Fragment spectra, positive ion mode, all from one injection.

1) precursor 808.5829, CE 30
146.982 ... 100 [C2H5NaO4P+], 184.073 ... 94, 625.516 ... 68, 749.509 ... 35 [C41H75NaO8P+], 603.534 ... 33 [C39H71O4+], 808.583 ... 28 [C44H84NNaO8P+ (precursor)], 86.096 ... 23 [C5H12N+], 626.521 ... 7, 639.536 ... 5, 95.086 ... 4 [C7H11+], 750.512 ... 4, 184.052 ... 3, 109.101 ... 3, 170.058 ... 3, 604.537 ... 3, 97.101 ... 3, 184.043 ... 2, 123.117 ... 2, 467.253 ... 2, 125.001 ... 2, 121.101 ... 2, 177.203 ... 1
-> Best ion formula, uncertain: C44H84NNaO8P+. Likely class: Glycerophospholipids. (p = 0.77). Retention time: 13.6 min.

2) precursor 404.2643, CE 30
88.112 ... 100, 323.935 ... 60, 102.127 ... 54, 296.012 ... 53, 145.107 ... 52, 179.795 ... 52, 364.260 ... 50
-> Best ion formula, uncertain: C20H38NO7+. This scan alone may not settle the call. Much of the strong signal is not assigned to this ion. Retention time: 13.6 min.

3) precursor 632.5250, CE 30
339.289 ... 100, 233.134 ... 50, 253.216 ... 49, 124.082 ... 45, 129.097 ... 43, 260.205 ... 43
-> Best ion formula, uncertain: C39H70NO5+. Retention time: 13.6 min.

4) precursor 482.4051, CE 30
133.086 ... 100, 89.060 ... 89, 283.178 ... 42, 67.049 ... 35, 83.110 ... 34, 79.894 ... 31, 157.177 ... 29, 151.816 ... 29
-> Composition C25H56NO7+; not identified further. This scan alone may not settle the call. Much of the strong signal is not assigned to this ion. Retention time: 13.6 min.

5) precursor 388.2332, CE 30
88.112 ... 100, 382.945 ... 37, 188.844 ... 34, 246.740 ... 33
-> Best ion formula, uncertain: C19H34NO7+. This ion alone may not settle the call. Much of the strong signal is not assigned to this ion. The spectrum may be mixed. Retention time: 13.6 min.

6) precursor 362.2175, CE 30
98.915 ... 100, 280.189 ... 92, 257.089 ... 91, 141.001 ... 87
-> Best ion formula, uncertain: C17H32NO7+. This scan alone may not settle the call. Much of the strong signal is not assigned to this ion. Retention time: 13.6 min.

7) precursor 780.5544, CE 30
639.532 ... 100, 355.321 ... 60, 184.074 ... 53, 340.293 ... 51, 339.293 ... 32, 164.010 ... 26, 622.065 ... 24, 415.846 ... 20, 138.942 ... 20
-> Best ion formula, uncertain: C44H79NO8P+. Retention time: 13.6 min.

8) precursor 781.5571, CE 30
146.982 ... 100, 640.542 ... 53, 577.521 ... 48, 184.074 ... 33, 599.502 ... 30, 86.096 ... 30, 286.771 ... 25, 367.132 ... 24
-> Best ion formula, uncertain: C44H79NO8P+. The selected precursor is its M+1 isotope peak. (p = 0.82). Retention time: 13.6 min.

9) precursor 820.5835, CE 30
184.073 ... 100 [C5H15NO4P+], 605.544 ... 53, 146.982 ... 22, 95.085 ... 11 [C7H11+], 638.524 ... 10 [C38H73NO4P+], 88.876 ... 9
-> Best ion formula, uncertain: C47H83NO8P+. This scan alone may not settle the call. (p = 0.71). Retention time: 13.6 min.

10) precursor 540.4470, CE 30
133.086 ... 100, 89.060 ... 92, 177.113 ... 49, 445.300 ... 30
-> Tentatively CCCCCCCCCCCCCCOCCOCCOCCOCCOCCOCCOCCO or a related isomer (C28H58O8, [M+NH4]+). Likely class: Organooxygen compounds. (p = 0.52). Retention time: 13.6 min.
Possible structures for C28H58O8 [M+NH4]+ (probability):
  0.35 CCCCCCCCCCCCCCOCCOCCOCCOCCOCCOCCOCCO
  0.65 something else

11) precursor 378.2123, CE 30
97.065 ... 100 [C6H9O+], 195.126 ... 90 [C11H17NO2+•], 57.033 ... 87 [C3H5O+], 113.060 ... 78 [C6H9O2+], 326.705 ... 78, 85.064 ... 73 [C5H9O+], 69.944 ... 72
-> Composition C17H32NO8+; not identified further. This scan alone may not settle the call. (p = 0.96). Retention time: 13.7 min.

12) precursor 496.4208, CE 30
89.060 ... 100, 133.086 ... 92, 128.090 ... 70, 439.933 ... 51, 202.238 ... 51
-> Likely formula C26H54O7 ([M+NH4]+, ion C26H58NO7+). This scan alone may not settle the call. (p = 0.90). Retention time: 13.7 min.
Possible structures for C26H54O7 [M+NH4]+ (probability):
  0.34 3,6,9,12,15,18-Hexaoxadotriacontan-1-ol, CCCCCCCCCCCCCCOCCOCCOCCOCCOCCOCCO
  0.66 something else

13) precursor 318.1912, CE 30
97.065 ... 100 [C6H9O+], 99.044 ... 99 [C5H7O2+], 76.974 ... 70, 101.060 ... 64 [C5H9O2+]
-> Best ion formula, uncertain: C15H28NO6+. (p = 0.64). Retention time: 13.7 min.

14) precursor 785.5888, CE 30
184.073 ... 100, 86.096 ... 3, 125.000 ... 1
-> Composition C44H83NO8P+; not identified further. The selected precursor is its M+1 isotope peak. (p = 0.97). Retention time: 13.7 min.

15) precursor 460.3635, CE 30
159.065 ... 100 [C7H11O4+], 383.318 ... 46, 87.073 ... 38, 102.128 ... 38
-> Best ion formula, uncertain: C25H50NO6+. (p = 0.72) The spectrum may be mixed. Retention time: 13.7 min.

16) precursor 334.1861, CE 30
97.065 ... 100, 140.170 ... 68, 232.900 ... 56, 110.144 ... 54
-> Composition C15H28NO7+; not identified further. This scan alone may not settle the call. Much of the strong signal is not assigned to this ion. Retention time: 13.7 min.

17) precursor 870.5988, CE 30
184.073 ... 100, 687.536 ... 12, 812.624 ... 6, 146.982 ... 5 [C2H5NaO4P+], 811.519 ... 3, 500.709 ... 2, 513.948 ... 2
-> Best ion formula, uncertain: C49H86NNaO8P+. (p = 0.83) The spectrum may be mixed. Retention time: 13.7 min.

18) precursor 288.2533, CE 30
106.086 ... 100 [C4H12NO2+], 88.075 ... 38 [C4H10NO+], 63.060 ... 18, 288.254 ... 18 [C16H34NO3+ (precursor)], 58.970 ... 16, 191.072 ... 16
-> Tentatively Lauryl diethanolamide, CCCCCCCCCCCC(=O)N(CCO)CCO or a related isomer (C16H33NO3, [M+H]+). (p = 0.51). Retention time: 13.7 min.
Possible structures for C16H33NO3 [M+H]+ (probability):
  0.32 Lauryl diethanolamide, CCCCCCCCCCCC(=O)N(CCO)CCO
  0.68 something else

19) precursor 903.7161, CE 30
184.073 ... 100 [C5H15NO4P+], 786.606 ... 11, 146.165 ... 9, 132.139 ... 9 [C7H18NO+], 549.576 ... 9, 437.998 ... 9, 122.102 ... 9, 441.854 ... 9, 376.685 ... 9, 227.233 ... 8, 518.367 ... 8
-> A weak lead: PC 42:2;O, C50H96NO9P, [M+NH4]+. (p = 0.69). Retention time: 13.7 min.

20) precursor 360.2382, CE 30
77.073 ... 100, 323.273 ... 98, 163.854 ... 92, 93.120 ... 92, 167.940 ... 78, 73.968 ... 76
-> Best ion formula, uncertain: C18H34NO6+. This scan alone may not settle the call. Much of the strong signal is not assigned to this ion. The spectrum may be mixed. Retention time: 13.7 min.

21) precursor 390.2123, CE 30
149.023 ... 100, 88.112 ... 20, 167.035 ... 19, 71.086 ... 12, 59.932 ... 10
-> Small ions: 88.112 C5H14N+, 71.086 C5H11+. Formula: undetermined. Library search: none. The spectrum may be mixed. Retention time: 13.7 min.

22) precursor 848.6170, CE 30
184.073 ... 100 [C5H15NO4P+], 146.982 ... 11, 665.538 ... 9, 789.529 ... 5, 848.607 ... 5 [C49H87NO8P+ (precursor)], 664.540 ... 3, 643.555 ... 3, 125.000 ... 2, 788.528 ... 1, 185.076 ... 1
-> Best ion formula, uncertain: C49H87NO8P+. Retention time: 13.7 min.

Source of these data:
Sample origin: Caenorhabditis elegans
Instrument: Thermo Orbitrap ID-X Tribrid
Study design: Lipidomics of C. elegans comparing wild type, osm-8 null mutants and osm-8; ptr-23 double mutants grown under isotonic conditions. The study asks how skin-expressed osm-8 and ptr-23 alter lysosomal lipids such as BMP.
Sample: time: day 1 adult; material: whole worms (day 1 adults); genotype: wild type; medium: NGM plates with OP50, 51 mM NaCl; method: positive mode lipidomics, C18
Title: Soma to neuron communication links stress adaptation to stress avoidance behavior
